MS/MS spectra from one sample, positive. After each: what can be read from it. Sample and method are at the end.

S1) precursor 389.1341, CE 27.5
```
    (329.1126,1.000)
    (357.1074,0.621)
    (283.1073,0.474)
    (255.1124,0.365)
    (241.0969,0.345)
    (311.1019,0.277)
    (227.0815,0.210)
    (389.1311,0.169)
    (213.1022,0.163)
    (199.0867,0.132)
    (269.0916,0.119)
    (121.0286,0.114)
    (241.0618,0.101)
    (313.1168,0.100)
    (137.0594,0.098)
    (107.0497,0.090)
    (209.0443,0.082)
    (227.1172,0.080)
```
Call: Ion C19H21N2O7+, likely [M+H]+ of C19H20N2O7; structure open. Estimated probability 0.79.
Peak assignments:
  107.0497 C7H7O+
  121.0286 C7H5O2+
  137.0594 C8H9O2+
  199.0867 C12H11N2O+
  209.0443 C10H9O5+
  213.1022 C13H13N2O+
  227.0815 C13H11N2O2+
  241.0618 C13H9N2O3+
  241.0969 C14H13N2O2+
  255.1124 C15H15N2O2+
  269.0916 C15H13N2O3+
  283.1073 C16H15N2O3+
  329.1126 C17H17N2O5+
  357.1074 C18H17N2O6+
  389.1311 precursor

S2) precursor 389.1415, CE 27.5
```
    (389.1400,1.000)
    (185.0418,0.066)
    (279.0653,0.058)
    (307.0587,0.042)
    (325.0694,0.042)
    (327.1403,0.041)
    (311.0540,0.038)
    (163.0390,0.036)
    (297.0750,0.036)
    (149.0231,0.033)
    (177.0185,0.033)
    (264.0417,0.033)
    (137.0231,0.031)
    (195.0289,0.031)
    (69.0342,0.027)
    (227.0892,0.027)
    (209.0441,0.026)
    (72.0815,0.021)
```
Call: Losses from the precursor: C6H10O5 to 227.0892. Low-mass fragments fit 149.0231 C8H5O3+, 137.0231 C7H5O3+. No confident formula. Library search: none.

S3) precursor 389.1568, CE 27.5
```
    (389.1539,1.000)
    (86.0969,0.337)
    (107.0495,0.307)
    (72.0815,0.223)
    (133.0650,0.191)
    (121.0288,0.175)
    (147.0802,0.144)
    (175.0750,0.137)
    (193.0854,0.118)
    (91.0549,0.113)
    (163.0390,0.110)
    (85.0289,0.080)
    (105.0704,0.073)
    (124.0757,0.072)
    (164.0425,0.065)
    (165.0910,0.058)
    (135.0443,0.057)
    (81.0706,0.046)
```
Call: Low-mass fragments fit 147.0802 C10H11O+, 124.0757 C7H10NO+, 107.0495 C7H7O+, 105.0704 C8H9+, 86.0969 C5H12N+, 85.0289 C4H5O2+. No confident formula. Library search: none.

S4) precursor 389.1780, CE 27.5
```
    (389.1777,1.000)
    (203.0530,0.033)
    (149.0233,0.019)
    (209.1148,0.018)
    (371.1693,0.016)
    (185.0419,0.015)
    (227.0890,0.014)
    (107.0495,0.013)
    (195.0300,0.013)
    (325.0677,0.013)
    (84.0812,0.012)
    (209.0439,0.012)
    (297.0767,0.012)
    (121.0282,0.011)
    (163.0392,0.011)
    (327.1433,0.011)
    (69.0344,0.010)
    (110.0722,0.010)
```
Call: Losses from the precursor: C6H12O6 to 209.1148. Low-mass fragments fit 121.0282 C7H5O2+, 107.0495 C7H7O+, 84.0812 C5H10N+. No confident formula. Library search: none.

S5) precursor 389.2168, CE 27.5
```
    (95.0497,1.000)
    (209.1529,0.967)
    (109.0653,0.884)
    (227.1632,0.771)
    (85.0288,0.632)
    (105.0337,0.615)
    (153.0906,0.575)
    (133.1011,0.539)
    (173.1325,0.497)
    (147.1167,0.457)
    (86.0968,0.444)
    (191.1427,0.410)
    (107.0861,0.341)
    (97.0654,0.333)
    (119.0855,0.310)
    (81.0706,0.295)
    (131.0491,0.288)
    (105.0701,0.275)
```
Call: Losses from the precursor: C6H10O5 to 227.1632, C6H12O6 to 209.1529. Low-mass fragments fit 173.1325 C13H17+, 147.1167 C11H15+, 133.1011 C10H13+, 119.0855 C9H11+, 109.0653 C7H9O+, 107.0861 C8H11+, 105.0701 C8H9+, 97.0654 C6H9O+, 95.0497 C6H7O+, 86.0968 C5H12N+, 85.0288 C4H5O2+. No confident formula. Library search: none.

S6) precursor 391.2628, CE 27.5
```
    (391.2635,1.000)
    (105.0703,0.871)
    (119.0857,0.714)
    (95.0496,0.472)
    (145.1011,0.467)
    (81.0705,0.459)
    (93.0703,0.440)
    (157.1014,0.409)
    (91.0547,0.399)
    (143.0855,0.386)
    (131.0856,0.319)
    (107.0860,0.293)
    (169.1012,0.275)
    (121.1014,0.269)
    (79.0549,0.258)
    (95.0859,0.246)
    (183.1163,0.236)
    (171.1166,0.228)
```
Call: Formula candidates: C27H35O2+, score 0.85; C19H39N2O4S+, score 0.15. Assuming C27H35O2+: peaks explained: 183.1163 C14H15+, 171.1166 C13H15+, 169.1012 C13H13+, 157.1014 C12H13+, 145.1011 C11H13+, 143.0855 C11H11+, 131.0856 C10H11+, 121.1014 C9H13+, 119.0857 C9H11+, 107.0860 C8H11+, 105.0703 C8H9+, 95.0859 C7H11+, 95.0496 C6H7O+, 93.0703 C7H9+, 91.0547 C7H7+, 81.0705 C6H9+, 79.0549 C6H7+. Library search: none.

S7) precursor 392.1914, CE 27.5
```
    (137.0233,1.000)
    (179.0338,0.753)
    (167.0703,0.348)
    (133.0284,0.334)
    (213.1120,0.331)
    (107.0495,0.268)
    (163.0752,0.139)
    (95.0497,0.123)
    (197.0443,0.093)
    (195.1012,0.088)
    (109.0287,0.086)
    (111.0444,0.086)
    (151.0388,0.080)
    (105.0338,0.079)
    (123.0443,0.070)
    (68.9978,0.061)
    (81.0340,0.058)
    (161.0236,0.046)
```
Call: Tentative composition C17H30NO9+. Estimated probability 0.88.
Peak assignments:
  68.9978 C3HO2+
  81.0340 C5H5O+
  95.0497 C6H7O+
  105.0338 C7H5O+
  107.0495 C7H7O+
  109.0287 C6H5O2+
  111.0444 C6H7O2+
  123.0443 C7H7O2+
  133.0284 C8H5O2+
  137.0233 C7H5O3+
  151.0388 C8H7O3+
  161.0236 C9H5O3+
  163.0752 C10H11O2+
  167.0703 C9H11O3+
  179.0338 C9H7O4+
  195.1012 C11H15O3+
  197.0443 C9H9O5+
  213.1120 C11H17O4+
Structure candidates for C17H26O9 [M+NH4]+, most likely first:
  0.14 Dihydrosyringin, COc1cc(CCCO)cc(OC)c1OC1OC(CO)C(O)C(O)C1O
  0.06 COc1cc(CCCOC2OC(CO)C(O)C(O)C2O)cc(CO)c1O
  0.80 not listed

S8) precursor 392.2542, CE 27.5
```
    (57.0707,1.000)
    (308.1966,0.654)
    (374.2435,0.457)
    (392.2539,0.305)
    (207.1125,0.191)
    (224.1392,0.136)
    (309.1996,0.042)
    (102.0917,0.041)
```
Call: Ion C21H34N3O4+, likely [M+H]+ of C21H33N3O4; structure open. Estimated probability 0.75.
Peak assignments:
  57.0707 C4H9+
  102.0917 C5H12NO+
  207.1125 C11H15N2O2+
  224.1392 C11H18N3O2+
  308.1966 C16H26N3O3+
  374.2435 C21H32N3O3+
  392.2539 precursor
Structure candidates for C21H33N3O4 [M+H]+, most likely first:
  0.19 CC(C)(C)C(=O)Nc1cc(NC(=O)C(C)(C)C)c(O)c(NC(=O)C(C)(C)C)c1 (in silico)
  0.81 not listed
